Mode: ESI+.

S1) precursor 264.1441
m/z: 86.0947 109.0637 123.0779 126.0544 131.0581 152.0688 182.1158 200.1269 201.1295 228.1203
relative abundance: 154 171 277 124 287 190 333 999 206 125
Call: Tentative composition C11H22NO6+. It comes off at 0.5 min.
Peaks:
- 228.1203: C11H18NO4+ (loss of 2 H2O)
- 200.1269: C10H18NO3+ (loss of CH2O2 + H2O)
- 182.1158: C10H16NO2+ (loss of CH6O4)
- 152.0688: C8H10NO2+ (loss of C3H12O4)
- 126.0544: C6H8NO2+ (loss of C5H14O4)
- 109.0637: C7H9O+ (loss of C4H13NO5)
- 86.0947: C5H12N+ (loss of C6H10O6)

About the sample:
Sample origin: Homo sapiens
Acquired on: maXis
This injection: material: feces (swab extract); method: C18 RP-UHPLC, positive ESI, Bruker maXis Impact HD; extract: 90% ethanol, resuspended in 50% methanol
Study: feeding study
Repository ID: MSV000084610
